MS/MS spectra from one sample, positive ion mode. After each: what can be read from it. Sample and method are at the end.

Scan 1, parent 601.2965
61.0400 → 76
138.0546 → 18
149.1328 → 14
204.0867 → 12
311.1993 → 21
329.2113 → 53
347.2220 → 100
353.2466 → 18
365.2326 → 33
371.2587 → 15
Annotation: Small ions: 149.1328 C11H17+. Tentative formulas, best first: C28H45N2O12+, score 0.42. Observed at 225 s.

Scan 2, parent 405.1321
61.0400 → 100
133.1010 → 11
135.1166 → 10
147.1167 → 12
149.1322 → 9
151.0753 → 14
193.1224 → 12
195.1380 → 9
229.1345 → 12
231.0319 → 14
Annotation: Small ions: 147.1167 C11H15+, 135.1166 C10H15+, 133.1010 C10H13+. Tentative formulas, best first: C16H25N2O8S+, score 0.20. Observed at 213 s.

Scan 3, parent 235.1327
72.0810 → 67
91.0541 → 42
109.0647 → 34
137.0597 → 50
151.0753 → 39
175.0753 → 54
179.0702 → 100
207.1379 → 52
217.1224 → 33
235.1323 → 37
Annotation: Losses from the precursor: H2O to 217.1224, CO to 207.1379, C4H8 to 179.0702. Small ions: 109.0647 C7H9O+, 91.0541 C7H7+, 72.0810 C4H10N+. Observed at 215 s.

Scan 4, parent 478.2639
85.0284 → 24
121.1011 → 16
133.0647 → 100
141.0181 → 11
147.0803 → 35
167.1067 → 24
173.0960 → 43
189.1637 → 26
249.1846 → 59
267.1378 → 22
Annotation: Fragments: 249.1846 C16H25O2+, 173.0960 C12H13O+, 133.0647 C9H9O+. Tentative composition C22H40NO10+. (p = 0.57). Observed at 217 s.

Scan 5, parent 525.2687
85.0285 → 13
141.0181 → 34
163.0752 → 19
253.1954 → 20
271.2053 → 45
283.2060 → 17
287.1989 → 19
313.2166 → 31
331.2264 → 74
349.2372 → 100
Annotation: Losses from the precursor: C6H8O6 to 349.2372. Peaks explained: 349.2372 C21H33O4+, 331.2264 C21H31O3+, 313.2166 C21H29O2+, 271.2053 C19H27O+, 253.1954 C19H25+, 141.0181 C6H5O4+. [M+H]+ of C27H40O10; a weak lead is CC12CC(=O)C3C(CCC4CC(O)CCC43C)C1CCC2C(=O)COC1OC(C(=O)O)C(O)C(O)C1O or something close to it. Class: Steroids and steroid derivatives. (p = 0.51). Observed at 222 s.
Possible structures for C27H40O10 [M+H]+ (probability): CC12CC(=O)C3C(CCC4CC(O)CCC43C)C1CCC2C(=O)COC1OC(C(=O)O)C(O)C(O)C1O 28%; other 72%

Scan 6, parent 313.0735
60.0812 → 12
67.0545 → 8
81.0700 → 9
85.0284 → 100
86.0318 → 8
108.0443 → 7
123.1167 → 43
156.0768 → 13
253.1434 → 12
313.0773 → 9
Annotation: Small ions: 156.0768 C6H10N3O2+, 123.1167 C9H15+, 85.0284 C4H5O2+. Observed at 217 s.

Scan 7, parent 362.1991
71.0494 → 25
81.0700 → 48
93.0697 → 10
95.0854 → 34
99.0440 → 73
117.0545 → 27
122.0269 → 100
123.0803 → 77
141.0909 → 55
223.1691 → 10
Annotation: Tentative composition C17H32NO5S+. (p = 0.81). Observed at 220 s.

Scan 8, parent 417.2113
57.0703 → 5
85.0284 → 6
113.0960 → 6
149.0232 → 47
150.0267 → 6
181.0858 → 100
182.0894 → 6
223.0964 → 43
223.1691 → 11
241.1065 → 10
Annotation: Tentative composition C20H33O9+. (p = 0.81). Observed at 228 s.

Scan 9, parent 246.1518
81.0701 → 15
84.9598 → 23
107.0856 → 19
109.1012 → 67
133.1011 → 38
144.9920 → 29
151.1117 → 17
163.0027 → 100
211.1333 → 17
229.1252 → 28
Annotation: Losses from the precursor: NH3 to 229.1252. Assigned ions: 229.1252 C12H21O2S+, 133.1011 C10H13+, 109.1012 C8H13+. Likely formula C12H20O2S ([M+NH4]+, ion C12H24NO2S+). (p = 0.76). Observed at 225 s.

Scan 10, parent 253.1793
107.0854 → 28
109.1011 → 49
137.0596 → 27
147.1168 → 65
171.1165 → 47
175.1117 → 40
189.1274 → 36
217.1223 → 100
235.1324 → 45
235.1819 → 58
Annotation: Main product ions: 175.1117 C12H15O+, 171.1165 C13H15+, 147.1168 C11H15+, 109.1011 C8H13+. Likely formula C15H24O3 ([M+H]+, ion C15H25O3+). (p = 0.81). Observed at 214 s.

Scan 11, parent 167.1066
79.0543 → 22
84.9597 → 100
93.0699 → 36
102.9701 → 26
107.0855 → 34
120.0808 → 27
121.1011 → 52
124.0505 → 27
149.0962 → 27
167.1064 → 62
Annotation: Losses from the precursor: H2O to 149.0962, CH2O2 to 121.1011, C2H4O2 to 107.0855. Small ions: 121.1011 C9H13+, 107.0855 C8H11+, 93.0699 C7H9+. Observed at 223 s.

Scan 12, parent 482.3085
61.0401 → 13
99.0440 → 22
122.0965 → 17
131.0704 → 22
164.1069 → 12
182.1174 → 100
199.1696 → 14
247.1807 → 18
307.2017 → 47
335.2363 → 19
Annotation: Small ions: 131.0704 C6H11O3+, 122.0965 C8H12N+, 99.0440 C5H7O2+. Observed at 220 s.

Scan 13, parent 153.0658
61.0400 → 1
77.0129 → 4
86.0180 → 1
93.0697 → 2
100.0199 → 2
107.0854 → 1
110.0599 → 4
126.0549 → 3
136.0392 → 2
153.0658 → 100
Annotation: Losses from the precursor: NH3 to 136.0392, HCN to 126.0549, HNCO to 110.0599. Peaks explained: 126.0549 C6H8NO2+, 110.0599 C6H8NO+, 77.0129 C4HN2+. [M+H]+ of C7H8N2O2, probably N1-Methyl-2-pyridone-5-carboxamide, Cn1cc(C(N)=O)ccc1=O. (p = 0.83). Observed at 213 s.
Possible structures for C7H8N2O2 [M+H]+ (probability): N1-Methyl-2-pyridone-5-carboxamide, Cn1cc(C(N)=O)ccc1=O 83%; other 17%

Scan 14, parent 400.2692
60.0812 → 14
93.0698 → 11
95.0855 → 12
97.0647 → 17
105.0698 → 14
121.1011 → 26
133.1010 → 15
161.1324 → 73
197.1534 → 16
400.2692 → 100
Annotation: Assigned ions: 161.1324 C12H17+, 121.1011 C9H13+, 97.0647 C6H9O+. Tentatively the lipid CAR 14:2;O2 (C21H37NO6, [M+H]+). (p = 0.59). Observed at 218 s.

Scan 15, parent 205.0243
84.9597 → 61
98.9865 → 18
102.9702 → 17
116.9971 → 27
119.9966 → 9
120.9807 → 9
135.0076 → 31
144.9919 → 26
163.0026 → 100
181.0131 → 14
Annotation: Reads as calcium adduct ion (CaC3H9N4O4+). (p = 0.82). Observed at 224 s.

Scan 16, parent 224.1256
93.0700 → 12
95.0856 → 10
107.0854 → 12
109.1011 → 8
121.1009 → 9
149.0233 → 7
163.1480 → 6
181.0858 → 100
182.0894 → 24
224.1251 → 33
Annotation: The ion is C10H19NNaO3+. This ion alone may not settle the call. Much of the strong signal is not assigned to this ion. Observed at 229 s.

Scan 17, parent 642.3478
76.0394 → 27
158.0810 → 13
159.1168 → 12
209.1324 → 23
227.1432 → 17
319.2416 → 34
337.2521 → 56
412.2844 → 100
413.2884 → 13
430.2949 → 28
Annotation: Assigned ions: 430.2949 C26H40NO4+, 412.2844 C26H38NO3+, 337.2521 C24H33O+, 319.2416 C24H31+. [M+H]+ of C32H51NO12; a weak lead is CC(CCC(=O)NCC(=O)O)C1CCC2C3C(O)CC4CC(OC5OC(C(=O)O)C(O)C(O)C5O)CCC4(C)C3CC(O)C12C or something close to it. Class: Steroids and steroid derivatives. (p = 0.52). Observed at 215 s.
Possible structures for C32H51NO12 [M+H]+ (probability): CC(CCC(=O)NCC(=O)O)C1CCC2C3C(O)CC4CC(OC5OC(C(=O)O)C(O)C(O)C5O)CCC4(C)C3CC(O)C12C 19%; CC(CCC(=O)NCC(=O)O)C1CCC2C3CCC4CC(OC5OC(C(=O)O)C(O)C(O)C5O)CC(O)C4(C)C3CC(O)C12C 4%; CC(CCC(=O)NCC(=O)O)C1CCC2C3C(O)CC4CC(O)CCC4(C)C3CC(OC3OC(C(=O)O)C(O)C(O)C3O)C12C (in silico) 3%; other 74%

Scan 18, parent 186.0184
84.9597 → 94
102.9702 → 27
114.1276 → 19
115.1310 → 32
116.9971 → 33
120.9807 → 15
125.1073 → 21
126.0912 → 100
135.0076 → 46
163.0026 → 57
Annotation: Tentative composition C5H9NNaO3S+. This ion alone may not settle the call. Observed at 228 s.

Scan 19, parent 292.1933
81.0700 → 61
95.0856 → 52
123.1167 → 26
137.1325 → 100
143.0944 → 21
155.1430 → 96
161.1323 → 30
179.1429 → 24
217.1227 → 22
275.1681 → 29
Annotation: Losses from the precursor: NH3 to 275.1681. Assigned ions: 155.1430 C10H19O+, 137.1325 C10H17+. Tentative composition C14H30NO3S+. (p = 0.57). Observed at 219 s.

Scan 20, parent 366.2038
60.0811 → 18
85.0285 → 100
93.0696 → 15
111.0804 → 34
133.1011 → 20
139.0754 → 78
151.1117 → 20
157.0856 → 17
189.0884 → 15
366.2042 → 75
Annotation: Small ions: 133.1011 C10H13+, 111.0804 C7H11O+, 85.0285 C4H5O2+. Observed at 220 s.

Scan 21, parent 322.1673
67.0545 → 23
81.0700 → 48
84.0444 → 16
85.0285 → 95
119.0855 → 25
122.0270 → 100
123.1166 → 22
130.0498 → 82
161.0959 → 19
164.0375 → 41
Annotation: Likely formula C14H27NO5S ([M+H]+, ion C14H28NO5S+). Class: Carboxylic acids and derivatives. A better scan would help confirm this. (p = 0.90). Observed at 217 s.
Possible structures for C14H27NO5S [M+H]+ (probability): CCCCCC(O)C(CCO)SCC(NC(C)=O)C(=O)O 18%; other 82%

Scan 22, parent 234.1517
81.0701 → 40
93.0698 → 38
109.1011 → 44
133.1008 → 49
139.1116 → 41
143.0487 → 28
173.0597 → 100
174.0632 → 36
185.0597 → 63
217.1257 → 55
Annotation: Losses from the precursor: NH3 to 217.1257. Likely formula C11H20O2S ([M+NH4]+, ion C11H24NO2S+). A better scan would help confirm this. (p = 0.70). Observed at 224 s.

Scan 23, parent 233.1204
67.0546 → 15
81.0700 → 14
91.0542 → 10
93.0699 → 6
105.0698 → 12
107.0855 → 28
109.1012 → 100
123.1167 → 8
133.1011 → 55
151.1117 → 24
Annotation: Tentative formulas, best first: C11H21O3S+, score 0.77. Under C11H21O3S+: fragments: 133.1011 C10H13+, 109.1012 C8H13+. Observed at 221 s.

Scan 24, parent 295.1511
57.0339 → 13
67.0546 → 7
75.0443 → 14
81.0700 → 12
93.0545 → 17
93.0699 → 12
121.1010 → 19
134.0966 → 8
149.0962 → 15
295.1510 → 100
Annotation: Small ions: 121.1010 C9H13+, 93.0545 C3H9O3+, 75.0443 C3H7O2+. Tentative formulas, best first: C14H24NaO5+, score 0.11. Observed at 227 s.

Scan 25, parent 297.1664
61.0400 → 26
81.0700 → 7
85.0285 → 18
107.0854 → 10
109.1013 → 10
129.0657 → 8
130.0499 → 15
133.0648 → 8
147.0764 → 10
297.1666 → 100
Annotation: Tentative composition C14H26NaO5+. This ion alone may not settle the call. (p = 0.56). Observed at 216 s.

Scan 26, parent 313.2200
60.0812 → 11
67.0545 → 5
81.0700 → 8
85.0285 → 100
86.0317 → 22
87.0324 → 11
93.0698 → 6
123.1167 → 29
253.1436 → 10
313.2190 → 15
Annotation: Tentatively the lipid CAR 10:2 (C17H29NO4, [M+H]+). What was isolated is the M+1 isotope of that ion. (p = 0.63). Observed at 219 s.

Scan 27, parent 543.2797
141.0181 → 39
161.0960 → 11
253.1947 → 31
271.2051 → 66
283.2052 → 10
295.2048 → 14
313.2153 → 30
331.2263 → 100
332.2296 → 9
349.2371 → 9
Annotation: Assigned ions: 331.2263 C21H31O3+, 271.2051 C19H27O+, 253.1947 C19H25+, 141.0181 C6H5O4+. [M+H]+ of C27H42O11; a weak lead is Cortolone-3-glucuronide, CC12CC(OC3OC(C(=O)O)C(O)C(O)C3O)CCC1CCC1C2C(=O)CC2(C)C1CCC2(O)C(O)CO or something close to it. (p = 0.50). Observed at 221 s.
Possible structures for C27H42O11 [M+H]+ (probability): CC12CCC(OC3OC(C(=O)O)C(O)C(O)C3O)CC1CCC1C2C(=O)CC2(C)C1CCC2(O)C(O)CO 16%; Cortolone-3-glucuronide, CC12CC(OC3OC(C(=O)O)C(O)C(O)C3O)CCC1CCC1C2C(=O)CC2(C)C1CCC2(O)C(O)CO 7%; CC12CCC(O)CC1CCC1C2C(O)CC2(C)C1CCC2(O)C(=O)COC1OC(C(=O)O)C(O)C(O)C1O 4%; other 73%

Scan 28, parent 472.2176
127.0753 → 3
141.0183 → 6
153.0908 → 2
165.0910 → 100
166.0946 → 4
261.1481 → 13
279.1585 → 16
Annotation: Fragments: 279.1585 C16H23O4+, 261.1481 C16H21O3+, 165.0910 C10H13O2+, 141.0183 C6H5O4+. Likely alpha-CEHC glucuronide, Cc1c(C)c2c(c(C)c1OC1OC(C(=O)O)C(O)C(O)C1O)CCC(C)(CCC(=O)O)O2 or a close isomer (C22H30O10, [M+NH4]+). Class: Organooxygen compounds. (p = 0.86). Observed at 218 s.
Possible structures for C22H30O10 [M+NH4]+ (probability): alpha-CEHC glucuronide, Cc1c(C)c2c(c(C)c1OC1OC(C(=O)O)C(O)C(O)C1O)CCC(C)(CCC(=O)O)O2 36%; other 64%

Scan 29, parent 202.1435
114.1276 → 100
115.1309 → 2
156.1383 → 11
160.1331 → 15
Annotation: Losses from the precursor: C2H2O to 160.1331, CH2O2 to 156.1383. Main product ions: 160.1331 C8H18NO2+, 156.1383 C9H18NO+, 114.1276 C7H16N+. [M+H]+ of C10H19NO3, probably N-Acetylaminooctanoic acid, CCCCCCC(NC(C)=O)C(=O)O. Class: Carboxylic acids and derivatives. (p = 0.73). Observed at 228 s.
Possible structures for C10H19NO3 [M+H]+ (probability): N-Acetylaminooctanoic acid, CCCCCCC(NC(C)=O)C(=O)O 73%; other 27%

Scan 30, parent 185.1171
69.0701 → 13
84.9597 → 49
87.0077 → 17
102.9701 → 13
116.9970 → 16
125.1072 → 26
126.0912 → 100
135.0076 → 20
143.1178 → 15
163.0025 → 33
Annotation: Peaks explained: 87.0077 C3H3O3+, 69.0701 C5H9+. Tentative composition C10H17O3+. Much of the strong signal is not assigned to this ion. Observed at 222 s.

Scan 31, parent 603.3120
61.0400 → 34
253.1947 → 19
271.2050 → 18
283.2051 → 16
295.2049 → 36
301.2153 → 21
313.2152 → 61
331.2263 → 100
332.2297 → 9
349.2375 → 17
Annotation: Tentative formulas, best first: C28H47N2O12+, score 0.38. Observed at 216 s.

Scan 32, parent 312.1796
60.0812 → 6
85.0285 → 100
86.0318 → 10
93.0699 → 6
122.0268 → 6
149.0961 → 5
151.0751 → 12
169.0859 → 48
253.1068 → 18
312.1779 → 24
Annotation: Losses from the precursor: C3H9N to 253.1068. Fragment formulas: 169.0859 C9H13O3+, 85.0285 C4H5O2+. Tentative composition C16H26NO5+. (p = 0.51). Observed at 212 s.

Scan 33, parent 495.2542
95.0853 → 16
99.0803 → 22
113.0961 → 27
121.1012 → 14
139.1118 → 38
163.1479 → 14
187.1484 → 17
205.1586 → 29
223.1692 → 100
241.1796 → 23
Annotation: Small ions: 139.1118 C9H15O+, 113.0961 C7H13O+, 99.0803 C6H11O+. Observed at 228 s.

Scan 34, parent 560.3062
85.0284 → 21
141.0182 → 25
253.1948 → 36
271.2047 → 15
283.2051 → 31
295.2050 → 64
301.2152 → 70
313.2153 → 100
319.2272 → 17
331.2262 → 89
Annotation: Assigned ions: 331.2262 C21H31O3+, 301.2152 C20H29O2+, 295.2050 C21H27O+, 253.1948 C19H25+. Likely formula C27H42O11 ([M+NH4]+, ion C27H46NO11+). Class: Steroids and steroid derivatives. (p = 0.91). Observed at 227 s.
Possible structures for C27H42O11 [M+NH4]+ (probability): CC12CCC(OC3OC(C(=O)O)C(O)C(O)C3O)CC1CCC1C2C(O)CC2(C)C1CCC2(O)C(=O)CO 12%; Cortolone-3-glucuronide, CC12CC(OC3OC(C(=O)O)C(O)C(O)C3O)CCC1CCC1C2C(=O)CC2(C)C1CCC2(O)C(O)CO 9%; other 79%

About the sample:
Sample origin: Homo sapiens
Mass spectrometer: Q Exactive
Material: urine
Method: C18 RP-UHPLC, positive mode, Q Exactive
Project: IIN - Seed Urine Data
Keywords: Urine, Diabetes, Human
Accession: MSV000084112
